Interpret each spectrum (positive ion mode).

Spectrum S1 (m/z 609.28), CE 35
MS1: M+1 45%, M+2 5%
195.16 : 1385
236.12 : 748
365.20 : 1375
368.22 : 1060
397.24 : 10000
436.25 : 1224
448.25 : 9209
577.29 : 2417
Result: Best ion formula, uncertain: C33H41N2O9+. The call may need more than this one scan. tR 1169 s.

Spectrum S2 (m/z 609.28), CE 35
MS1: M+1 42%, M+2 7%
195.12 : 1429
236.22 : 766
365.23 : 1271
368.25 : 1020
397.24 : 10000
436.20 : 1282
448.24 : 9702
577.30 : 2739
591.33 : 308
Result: Best ion formula, uncertain: C33H41N2O9+. The call may need more than this one scan. (p = 0.68). tR 1171 s.
Candidates for C33H40N2O9 [M+H]+, with the chance of each: Reserpine, COC(=O)C1C2CC3c4[nH]c5cc(OC)ccc5c4CCN3CC2CC(OC(=O)c2cc(OC)c(OC)c(OC)c2)C1OC: 0.51 | Methoserpidine, COC(=O)C1C2CC3c4[nH]c5ccc(OC)cc5c4CCN3CC2CC(OC(=O)c2cc(OC)c(OC)c(OC)c2)C1OC: 0.06 | not listed: 0.43

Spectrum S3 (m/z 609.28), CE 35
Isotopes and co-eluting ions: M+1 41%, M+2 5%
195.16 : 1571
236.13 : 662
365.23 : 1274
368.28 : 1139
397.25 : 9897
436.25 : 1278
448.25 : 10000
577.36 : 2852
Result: Best ion formula, uncertain: C33H41N2O9+. The call may need more than this one scan. (p = 0.71). tR 1172 s.
Candidates for C33H40N2O9 [M+H]+, with the chance of each: Reserpine, COC(=O)C1C2CC3c4[nH]c5cc(OC)ccc5c4CCN3CC2CC(OC(=O)c2cc(OC)c(OC)c(OC)c2)C1OC: 0.51 | Methoserpidine, COC(=O)C1C2CC3c4[nH]c5ccc(OC)cc5c4CCN3CC2CC(OC(=O)c2cc(OC)c(OC)c(OC)c2)C1OC: 0.06 | not listed: 0.43

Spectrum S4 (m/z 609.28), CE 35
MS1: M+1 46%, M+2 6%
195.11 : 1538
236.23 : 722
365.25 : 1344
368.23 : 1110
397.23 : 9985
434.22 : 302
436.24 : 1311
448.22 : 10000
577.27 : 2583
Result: Best ion formula, uncertain: C33H41N2O9+. The call may need more than this one scan. (p = 0.71). tR 1177 s.
Candidates for C33H40N2O9 [M+H]+, with the chance of each: Reserpine, COC(=O)C1C2CC3c4[nH]c5cc(OC)ccc5c4CCN3CC2CC(OC(=O)c2cc(OC)c(OC)c(OC)c2)C1OC: 0.51 | Methoserpidine, COC(=O)C1C2CC3c4[nH]c5ccc(OC)cc5c4CCN3CC2CC(OC(=O)c2cc(OC)c(OC)c(OC)c2)C1OC: 0.06 | not listed: 0.43

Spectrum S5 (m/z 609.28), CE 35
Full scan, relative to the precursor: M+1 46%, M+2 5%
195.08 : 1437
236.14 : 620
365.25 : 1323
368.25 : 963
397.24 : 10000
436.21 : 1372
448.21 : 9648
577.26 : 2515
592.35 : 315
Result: Best ion formula, uncertain: C33H41N2O9+. The call may need more than this one scan. (p = 0.68). tR 1178 s.
Candidates for C33H40N2O9 [M+H]+, with the chance of each: Reserpine, COC(=O)C1C2CC3c4[nH]c5cc(OC)ccc5c4CCN3CC2CC(OC(=O)c2cc(OC)c(OC)c(OC)c2)C1OC: 0.51 | Methoserpidine, COC(=O)C1C2CC3c4[nH]c5ccc(OC)cc5c4CCN3CC2CC(OC(=O)c2cc(OC)c(OC)c(OC)c2)C1OC: 0.06 | not listed: 0.43

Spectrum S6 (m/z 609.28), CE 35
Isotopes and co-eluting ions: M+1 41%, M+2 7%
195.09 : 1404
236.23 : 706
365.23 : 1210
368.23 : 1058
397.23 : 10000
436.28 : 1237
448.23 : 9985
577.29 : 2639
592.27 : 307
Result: Best ion formula, uncertain: C33H41N2O9+. The call may need more than this one scan. (p = 0.74). tR 1180 s.
Candidates for C33H40N2O9 [M+H]+, with the chance of each: Reserpine, COC(=O)C1C2CC3c4[nH]c5cc(OC)ccc5c4CCN3CC2CC(OC(=O)c2cc(OC)c(OC)c(OC)c2)C1OC: 0.51 | Methoserpidine, COC(=O)C1C2CC3c4[nH]c5ccc(OC)cc5c4CCN3CC2CC(OC(=O)c2cc(OC)c(OC)c(OC)c2)C1OC: 0.06 | not listed: 0.43

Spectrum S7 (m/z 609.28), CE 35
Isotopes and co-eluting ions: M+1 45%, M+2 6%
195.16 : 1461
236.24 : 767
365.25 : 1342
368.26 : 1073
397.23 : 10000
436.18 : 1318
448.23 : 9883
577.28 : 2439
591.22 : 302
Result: Best ion formula, uncertain: C33H41N2O9+. The call may need more than this one scan. (p = 0.71). tR 1184 s.
Candidates for C33H40N2O9 [M+H]+, with the chance of each: Reserpine, COC(=O)C1C2CC3c4[nH]c5cc(OC)ccc5c4CCN3CC2CC(OC(=O)c2cc(OC)c(OC)c(OC)c2)C1OC: 0.51 | Methoserpidine, COC(=O)C1C2CC3c4[nH]c5ccc(OC)cc5c4CCN3CC2CC(OC(=O)c2cc(OC)c(OC)c(OC)c2)C1OC: 0.06 | not listed: 0.43

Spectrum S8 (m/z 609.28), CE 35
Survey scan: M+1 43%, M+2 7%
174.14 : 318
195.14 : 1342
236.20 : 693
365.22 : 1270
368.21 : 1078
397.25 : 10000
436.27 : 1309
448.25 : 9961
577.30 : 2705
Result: [M+H]+ of C33H40N2O9; best candidate, uncertain: Reserpine, COC(=O)C1C2CC3c4[nH]c5cc(OC)ccc5c4CCN3CC2CC(OC(=O)c2cc(OC)c(OC)c(OC)c2)C1OC. The call may need more than this one scan. (p = 0.51). tR 1187 s.
Candidates for C33H40N2O9 [M+H]+, with the chance of each: Reserpine, COC(=O)C1C2CC3c4[nH]c5cc(OC)ccc5c4CCN3CC2CC(OC(=O)c2cc(OC)c(OC)c(OC)c2)C1OC: 0.51 | Methoserpidine, COC(=O)C1C2CC3c4[nH]c5ccc(OC)cc5c4CCN3CC2CC(OC(=O)c2cc(OC)c(OC)c(OC)c2)C1OC: 0.07 | not listed: 0.42

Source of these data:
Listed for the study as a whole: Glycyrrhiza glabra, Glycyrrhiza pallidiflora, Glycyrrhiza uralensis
Acquired on: LTQ-FT (Thermo Fisher Scientific)
This injection: isolate: KDRI2022_SE34_GU0001; tissue: leaf; organism: Glycyrrhiza uralensis
Study: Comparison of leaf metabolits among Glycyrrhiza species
